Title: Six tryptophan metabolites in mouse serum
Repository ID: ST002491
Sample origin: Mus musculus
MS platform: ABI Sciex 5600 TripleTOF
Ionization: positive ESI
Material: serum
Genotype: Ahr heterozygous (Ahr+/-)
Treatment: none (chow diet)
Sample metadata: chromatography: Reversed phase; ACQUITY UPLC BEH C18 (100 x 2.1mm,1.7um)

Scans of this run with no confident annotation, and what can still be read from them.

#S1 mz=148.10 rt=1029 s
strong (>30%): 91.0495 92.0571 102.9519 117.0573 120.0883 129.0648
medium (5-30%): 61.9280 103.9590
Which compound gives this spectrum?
Likely inorganic or metal-containing ion. This scan alone may not settle the call.

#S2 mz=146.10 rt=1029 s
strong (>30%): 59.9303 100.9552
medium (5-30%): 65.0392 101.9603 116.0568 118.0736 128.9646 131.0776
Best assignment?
Likely inorganic or metal-containing ion.

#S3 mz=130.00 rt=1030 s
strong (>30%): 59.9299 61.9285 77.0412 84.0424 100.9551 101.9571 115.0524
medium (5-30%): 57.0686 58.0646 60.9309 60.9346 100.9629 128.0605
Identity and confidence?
Likely inorganic or metal-containing ion.

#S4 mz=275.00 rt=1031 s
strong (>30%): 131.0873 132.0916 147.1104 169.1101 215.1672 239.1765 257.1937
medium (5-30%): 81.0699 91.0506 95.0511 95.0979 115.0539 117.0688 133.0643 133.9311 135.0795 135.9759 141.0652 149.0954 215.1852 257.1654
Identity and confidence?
Likely inorganic or metal-containing ion. This scan alone may not settle the call.

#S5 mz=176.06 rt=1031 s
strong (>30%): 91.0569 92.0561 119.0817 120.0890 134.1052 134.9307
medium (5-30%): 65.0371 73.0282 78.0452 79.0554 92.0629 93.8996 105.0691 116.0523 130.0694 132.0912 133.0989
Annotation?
Likely inorganic or metal-containing ion. This scan alone may not settle the call.

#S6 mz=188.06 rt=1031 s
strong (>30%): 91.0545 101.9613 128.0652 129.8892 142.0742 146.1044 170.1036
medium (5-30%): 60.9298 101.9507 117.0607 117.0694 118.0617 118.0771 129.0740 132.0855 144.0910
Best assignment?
Likely inorganic or metal-containing ion. This scan alone may not settle the call.

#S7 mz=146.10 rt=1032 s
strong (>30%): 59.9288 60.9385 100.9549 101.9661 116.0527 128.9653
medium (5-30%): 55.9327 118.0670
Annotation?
Likely inorganic or metal-containing ion.

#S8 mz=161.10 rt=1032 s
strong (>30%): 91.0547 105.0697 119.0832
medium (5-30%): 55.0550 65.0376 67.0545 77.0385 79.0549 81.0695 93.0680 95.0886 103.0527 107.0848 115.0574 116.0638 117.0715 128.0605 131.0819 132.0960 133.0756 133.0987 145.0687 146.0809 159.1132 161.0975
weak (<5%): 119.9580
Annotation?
Unassigned.

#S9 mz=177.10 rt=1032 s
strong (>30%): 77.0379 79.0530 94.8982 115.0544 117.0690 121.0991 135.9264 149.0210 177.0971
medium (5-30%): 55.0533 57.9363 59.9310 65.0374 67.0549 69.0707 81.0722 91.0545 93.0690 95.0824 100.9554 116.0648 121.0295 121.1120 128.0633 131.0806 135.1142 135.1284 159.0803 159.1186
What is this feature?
Unknown.

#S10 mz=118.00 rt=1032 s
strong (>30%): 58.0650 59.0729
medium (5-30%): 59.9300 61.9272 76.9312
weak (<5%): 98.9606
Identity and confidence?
Likely inorganic or metal-containing ion. This scan alone may not settle the call.

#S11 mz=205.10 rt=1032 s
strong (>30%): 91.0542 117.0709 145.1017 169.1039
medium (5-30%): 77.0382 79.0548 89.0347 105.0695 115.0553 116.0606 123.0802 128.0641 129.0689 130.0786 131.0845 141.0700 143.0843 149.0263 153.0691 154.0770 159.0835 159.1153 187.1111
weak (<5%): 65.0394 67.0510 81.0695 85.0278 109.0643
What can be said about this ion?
Low-mass fragments fit 141.0700 C11H9+, 105.0695 C8H9+, 91.0542 C7H7+, 77.0382 C6H5+. Possible markers: 91.0542 (benzyl or tropylium).

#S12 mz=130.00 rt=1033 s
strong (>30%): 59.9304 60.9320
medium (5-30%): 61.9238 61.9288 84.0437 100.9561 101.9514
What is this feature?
Likely inorganic or metal-containing ion.

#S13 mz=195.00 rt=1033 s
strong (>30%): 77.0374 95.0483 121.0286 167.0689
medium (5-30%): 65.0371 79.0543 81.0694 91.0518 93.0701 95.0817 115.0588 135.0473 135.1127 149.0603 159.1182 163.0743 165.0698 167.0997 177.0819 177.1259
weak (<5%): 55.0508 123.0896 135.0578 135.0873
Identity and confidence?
No confident match or formula.

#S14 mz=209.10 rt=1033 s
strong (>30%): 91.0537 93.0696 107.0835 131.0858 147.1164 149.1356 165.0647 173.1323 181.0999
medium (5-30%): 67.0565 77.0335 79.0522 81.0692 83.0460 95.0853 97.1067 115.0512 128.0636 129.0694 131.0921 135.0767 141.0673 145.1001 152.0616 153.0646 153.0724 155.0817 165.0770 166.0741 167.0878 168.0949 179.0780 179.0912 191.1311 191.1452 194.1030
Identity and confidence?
Likely inorganic or metal-containing ion. This scan alone may not settle the call.

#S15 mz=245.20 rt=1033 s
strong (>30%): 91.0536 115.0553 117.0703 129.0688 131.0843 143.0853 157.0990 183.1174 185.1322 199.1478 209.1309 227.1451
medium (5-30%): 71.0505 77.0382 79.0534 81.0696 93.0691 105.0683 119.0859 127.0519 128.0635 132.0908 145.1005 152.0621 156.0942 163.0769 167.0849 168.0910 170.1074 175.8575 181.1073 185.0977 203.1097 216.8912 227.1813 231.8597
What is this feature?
Likely inorganic or metal-containing ion. This scan alone may not settle the call.

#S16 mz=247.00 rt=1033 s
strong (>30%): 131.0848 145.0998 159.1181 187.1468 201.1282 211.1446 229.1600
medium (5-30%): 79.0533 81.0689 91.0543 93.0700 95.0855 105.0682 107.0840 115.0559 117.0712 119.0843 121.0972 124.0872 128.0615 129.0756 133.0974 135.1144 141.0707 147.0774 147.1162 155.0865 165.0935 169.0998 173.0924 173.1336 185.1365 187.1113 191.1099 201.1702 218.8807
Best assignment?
Likely inorganic or metal-containing ion. This scan alone may not settle the call.
